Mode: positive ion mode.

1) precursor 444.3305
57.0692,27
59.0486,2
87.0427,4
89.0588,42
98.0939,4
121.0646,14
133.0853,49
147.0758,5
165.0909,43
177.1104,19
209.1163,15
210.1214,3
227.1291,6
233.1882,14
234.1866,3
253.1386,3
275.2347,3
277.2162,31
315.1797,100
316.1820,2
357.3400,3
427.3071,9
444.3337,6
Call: Likely CC(C)(C)CC(C)(C)c1ccc(OCCOCCOCCOCCOCCO)cc1 (C24H42O6, [M+NH4]+). Class: Benzene and substituted derivatives. Confidence 0.76. Elutes at 16.5 min.
Ranked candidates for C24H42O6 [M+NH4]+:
CC(C)(C)CC(C)(C)c1ccc(OCCOCCOCCOCCOCCO)cc1, p=76%
something else, p=24%
Peaks:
57.0692 = C4H9+
87.0427 = C4H7O2+
121.0646 = C8H9O+
165.0909 = C10H13O2+
209.1163 = C12H17O3+
233.1882 = C16H25O+
315.1797 = C16H27O6+
444.3337 = C24H46NO6+ precursor

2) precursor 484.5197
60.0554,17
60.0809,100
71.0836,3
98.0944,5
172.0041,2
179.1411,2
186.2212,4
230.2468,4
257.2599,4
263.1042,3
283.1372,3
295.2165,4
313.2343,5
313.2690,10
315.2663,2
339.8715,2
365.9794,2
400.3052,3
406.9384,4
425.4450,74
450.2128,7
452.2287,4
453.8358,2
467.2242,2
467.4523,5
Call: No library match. Ranked ion formulas (unconfirmed): C30H66N3O+ (50% of fragment height). Precursor loses C3H9N to 425.4450. Elutes at 16.5 min.

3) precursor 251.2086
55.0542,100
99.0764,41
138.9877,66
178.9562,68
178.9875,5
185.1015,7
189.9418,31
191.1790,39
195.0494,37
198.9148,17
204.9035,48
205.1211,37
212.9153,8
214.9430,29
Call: Composition C13H28N2NaO+; not identified further. Another ion of the same compound would help confirm this. Some main peaks are unassigned, so the spectrum may be mixed. Elutes at 16.5 min.

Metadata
Species: Mus musculus
Acquired on: 6545 Q-TOF LC/MS
Health: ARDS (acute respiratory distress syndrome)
Extract: chloroform-methanol-water (1:3:1)
Treatment: IL-4 engineered extracellular vesicles
Latitude and longitude as deposited: 40.00 N, 83.02 W
Material: bronchoalveolar lavage fluid
Study: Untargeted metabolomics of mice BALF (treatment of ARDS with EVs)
